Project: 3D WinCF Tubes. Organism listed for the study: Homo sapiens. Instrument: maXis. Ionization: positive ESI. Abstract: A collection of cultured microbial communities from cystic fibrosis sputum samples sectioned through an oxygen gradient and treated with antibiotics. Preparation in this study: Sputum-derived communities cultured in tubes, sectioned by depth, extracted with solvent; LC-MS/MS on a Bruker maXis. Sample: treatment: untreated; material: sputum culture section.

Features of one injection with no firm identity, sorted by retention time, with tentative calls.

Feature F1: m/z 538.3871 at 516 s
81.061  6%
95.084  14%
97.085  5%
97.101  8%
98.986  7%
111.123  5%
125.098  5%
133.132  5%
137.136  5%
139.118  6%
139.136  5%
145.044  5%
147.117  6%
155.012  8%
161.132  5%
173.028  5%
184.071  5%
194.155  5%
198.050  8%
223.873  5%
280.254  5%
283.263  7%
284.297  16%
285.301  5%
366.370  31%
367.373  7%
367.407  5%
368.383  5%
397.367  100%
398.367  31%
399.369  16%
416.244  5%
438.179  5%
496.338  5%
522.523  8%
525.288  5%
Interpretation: Ion formula probably C27H57NO7P+. Estimated probability 0.84.
Peaks: 97.101 C7H13+ | 147.117 C11H15+ | 161.132 C12H17+ | 184.071 C5H15NO4P+ | 194.155 C12H20NO+ | 198.050 C5H13NO5P+ | 283.263 C18H35O2+ | 366.370 C24H48NO+ | 397.367 C25H49O3+ | 496.338 C24H51NO7P+ (loss of C3H6)

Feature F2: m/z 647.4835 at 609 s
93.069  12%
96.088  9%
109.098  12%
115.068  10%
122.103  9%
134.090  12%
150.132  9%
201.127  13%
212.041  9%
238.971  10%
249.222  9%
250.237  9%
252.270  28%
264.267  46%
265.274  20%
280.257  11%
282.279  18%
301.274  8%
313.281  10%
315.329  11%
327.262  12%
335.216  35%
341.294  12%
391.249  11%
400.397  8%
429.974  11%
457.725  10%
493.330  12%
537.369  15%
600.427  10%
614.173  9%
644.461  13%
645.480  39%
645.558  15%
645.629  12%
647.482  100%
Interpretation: Ion formula probably C37H68NaO7+. This ion alone may not settle the call.

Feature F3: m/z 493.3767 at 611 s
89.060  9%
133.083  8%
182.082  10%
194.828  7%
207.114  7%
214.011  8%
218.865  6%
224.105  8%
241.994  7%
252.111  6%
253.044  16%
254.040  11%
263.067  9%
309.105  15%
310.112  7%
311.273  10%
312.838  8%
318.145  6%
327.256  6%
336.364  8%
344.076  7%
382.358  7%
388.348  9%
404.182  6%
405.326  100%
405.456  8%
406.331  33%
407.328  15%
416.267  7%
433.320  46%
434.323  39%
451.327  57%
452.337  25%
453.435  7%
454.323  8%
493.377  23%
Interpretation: Losses from the precursor: C3H6 to 451.327. By mass alone: 89.060 C4H9O2+.

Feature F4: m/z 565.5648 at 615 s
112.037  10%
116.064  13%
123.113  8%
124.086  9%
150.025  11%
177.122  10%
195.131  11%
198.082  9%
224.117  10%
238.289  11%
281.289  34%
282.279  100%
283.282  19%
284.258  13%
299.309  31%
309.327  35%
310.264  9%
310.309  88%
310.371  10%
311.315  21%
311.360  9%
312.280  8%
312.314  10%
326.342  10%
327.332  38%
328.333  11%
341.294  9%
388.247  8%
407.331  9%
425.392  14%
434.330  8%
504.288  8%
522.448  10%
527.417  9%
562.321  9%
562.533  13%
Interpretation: Ion formula probably C36H73N2O2+.

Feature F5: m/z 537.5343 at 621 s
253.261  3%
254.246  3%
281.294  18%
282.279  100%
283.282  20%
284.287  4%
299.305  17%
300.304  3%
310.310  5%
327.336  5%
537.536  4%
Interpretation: Tentatively N-[2-(hexadecanoylamino)ethyl]hexadecanamide, CCCCCCCCCCCCCCCC(=O)NCCNC(=O)CCCCCCCCCCCCCCC or a related isomer (C34H68N2O2, [M+H]+). Estimated probability 0.65.
Peaks: 281.294 C18H37N2+ | 282.279 C18H36NO+ | 299.305 C18H39N2O+ | 310.310 C20H40NO+ | 327.336 C20H43N2O+ | 537.536 C34H69N2O2+ (precursor)
Candidates for C34H68N2O2 [M+H]+, with the chance of each: N-[2-(hexadecanoylamino)ethyl]hexadecanamide, CCCCCCCCCCCCCCCC(=O)NCCNC(=O)CCCCCCCCCCCCCCC: 0.65 | none of these: 0.35

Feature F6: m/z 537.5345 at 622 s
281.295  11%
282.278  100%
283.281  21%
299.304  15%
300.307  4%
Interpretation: Tentatively N-[2-(hexadecanoylamino)ethyl]hexadecanamide, CCCCCCCCCCCCCCCC(=O)NCCNC(=O)CCCCCCCCCCCCCCC or a related isomer (C34H68N2O2, [M+H]+). Class: Fatty Acyls. Estimated probability 0.65.
Peaks: 281.295 C18H37N2+ | 282.278 C18H36NO+ | 299.304 C18H39N2O+
Candidates for C34H68N2O2 [M+H]+, with the chance of each: N-[2-(hexadecanoylamino)ethyl]hexadecanamide, CCCCCCCCCCCCCCCC(=O)NCCNC(=O)CCCCCCCCCCCCCCC: 0.65 | none of these: 0.35

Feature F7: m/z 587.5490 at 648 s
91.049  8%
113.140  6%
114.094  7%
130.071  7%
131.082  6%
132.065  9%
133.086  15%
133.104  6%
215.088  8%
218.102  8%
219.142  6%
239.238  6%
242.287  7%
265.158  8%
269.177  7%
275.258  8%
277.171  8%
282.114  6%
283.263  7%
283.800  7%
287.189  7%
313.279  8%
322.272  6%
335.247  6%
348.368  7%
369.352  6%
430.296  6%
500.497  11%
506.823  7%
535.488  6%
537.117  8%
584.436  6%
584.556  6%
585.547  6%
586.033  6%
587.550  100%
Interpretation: Ion formula probably C36H72N2NaO2+. This ion alone may not settle the call.

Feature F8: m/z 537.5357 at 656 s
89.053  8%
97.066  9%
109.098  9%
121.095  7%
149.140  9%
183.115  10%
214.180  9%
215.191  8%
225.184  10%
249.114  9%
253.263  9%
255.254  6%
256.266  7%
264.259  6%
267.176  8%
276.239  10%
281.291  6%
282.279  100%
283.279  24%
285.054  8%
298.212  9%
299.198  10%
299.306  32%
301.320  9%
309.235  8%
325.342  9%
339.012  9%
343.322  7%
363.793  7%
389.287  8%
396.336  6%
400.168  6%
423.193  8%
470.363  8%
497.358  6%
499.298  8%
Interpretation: Ion formula probably C34H69N2O2+. Estimated probability 0.58.
Peaks: 97.066 C6H9O+ | 214.180 C12H24NO2+ | 225.184 C14H25O2+ | 253.263 C16H33N2+ | 282.279 C18H36NO+ | 299.306 C18H39N2O+ | 301.320 C18H41N2O+
Candidates for C34H68N2O2 [M+H]+, with the chance of each: N-[2-(hexadecanoylamino)ethyl]hexadecanamide, CCCCCCCCCCCCCCCC(=O)NCCNC(=O)CCCCCCCCCCCCCCC: 0.20 | 2-hexyl-N-[2-(2-hexyldecanoylamino)ethyl]decanamide, CCCCCCCCC(CCCCCC)C(=O)NCCNC(=O)C(CCCCCC)CCCCCCCC: 0.04 | none of these: 0.76

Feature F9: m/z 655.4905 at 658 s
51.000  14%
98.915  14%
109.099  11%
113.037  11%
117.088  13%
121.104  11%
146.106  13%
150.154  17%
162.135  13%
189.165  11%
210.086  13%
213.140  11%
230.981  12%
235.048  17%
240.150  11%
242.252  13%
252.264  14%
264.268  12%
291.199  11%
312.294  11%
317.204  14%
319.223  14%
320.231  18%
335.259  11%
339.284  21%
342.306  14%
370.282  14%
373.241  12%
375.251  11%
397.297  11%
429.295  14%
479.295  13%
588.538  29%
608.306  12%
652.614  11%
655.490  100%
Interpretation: Ion formula probably C39H68NaO6+. The call may need more than this one scan.

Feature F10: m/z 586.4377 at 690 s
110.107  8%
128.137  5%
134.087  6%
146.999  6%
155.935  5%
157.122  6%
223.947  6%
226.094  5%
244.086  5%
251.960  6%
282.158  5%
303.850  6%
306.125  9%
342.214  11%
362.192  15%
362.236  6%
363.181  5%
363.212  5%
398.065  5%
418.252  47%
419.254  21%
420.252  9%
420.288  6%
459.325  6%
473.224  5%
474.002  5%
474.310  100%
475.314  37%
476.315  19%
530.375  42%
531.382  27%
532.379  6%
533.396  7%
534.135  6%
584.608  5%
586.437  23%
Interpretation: Likely formula C36H60NO3P ([M+H]+, ion C36H61NO3P+). Class: Benzene and substituted derivatives. Estimated probability 0.77.
Peaks: 418.252 C24H37NO3P+ | 474.310 C28H45NO3P+ | 530.375 C32H53NO3P+ (loss of C4H8) | 586.437 C36H61NO3P+ (precursor)
Candidates for C36H60NO3P [M+H]+, with the chance of each: CCCCN(CCCC)P(=O)(Oc1ccc(C(C)(C)C)cc1C(C)(C)C)Oc1ccc(C(C)(C)C)cc1C(C)(C)C (in silico): 0.11 | CC(C)(C)c1cc(C(C)(C)C)c(OP(N)(=O)Oc2c(C(C)(C)C)cc(C(C)(C)C)cc2C(C)(C)C)c(C(C)(C)C)c1 (in silico): 0.03 | none of these: 0.86

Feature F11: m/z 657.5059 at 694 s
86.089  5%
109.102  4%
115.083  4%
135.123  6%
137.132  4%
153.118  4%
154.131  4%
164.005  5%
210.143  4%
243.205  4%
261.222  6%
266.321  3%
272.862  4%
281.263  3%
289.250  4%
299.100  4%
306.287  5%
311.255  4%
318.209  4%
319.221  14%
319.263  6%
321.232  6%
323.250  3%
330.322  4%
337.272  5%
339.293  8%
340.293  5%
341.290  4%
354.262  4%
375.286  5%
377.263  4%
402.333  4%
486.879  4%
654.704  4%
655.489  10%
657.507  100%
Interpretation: Ion formula probably C39H70NaO6+. The call may need more than this one scan.

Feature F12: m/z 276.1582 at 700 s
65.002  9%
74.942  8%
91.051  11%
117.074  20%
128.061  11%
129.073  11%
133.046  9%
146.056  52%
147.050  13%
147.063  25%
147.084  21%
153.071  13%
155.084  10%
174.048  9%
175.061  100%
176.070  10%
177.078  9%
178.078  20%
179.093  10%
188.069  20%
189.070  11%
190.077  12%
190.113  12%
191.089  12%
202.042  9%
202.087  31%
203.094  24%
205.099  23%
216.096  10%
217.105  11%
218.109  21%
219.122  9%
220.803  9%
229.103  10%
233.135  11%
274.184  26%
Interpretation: Ion formula probably C16H22NO3+. Much of the strong signal is not assigned to this ion.

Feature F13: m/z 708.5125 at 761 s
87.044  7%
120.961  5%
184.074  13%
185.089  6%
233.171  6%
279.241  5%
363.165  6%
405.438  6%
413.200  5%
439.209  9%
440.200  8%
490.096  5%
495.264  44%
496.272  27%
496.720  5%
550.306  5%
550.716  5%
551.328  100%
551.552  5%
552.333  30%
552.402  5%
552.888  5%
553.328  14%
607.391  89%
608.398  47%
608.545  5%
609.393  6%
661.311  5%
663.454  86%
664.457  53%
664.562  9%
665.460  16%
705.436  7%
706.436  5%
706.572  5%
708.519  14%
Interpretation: Losses from the precursor: C2H7N to 663.454. By mass alone: 87.044 C4H7O2+.
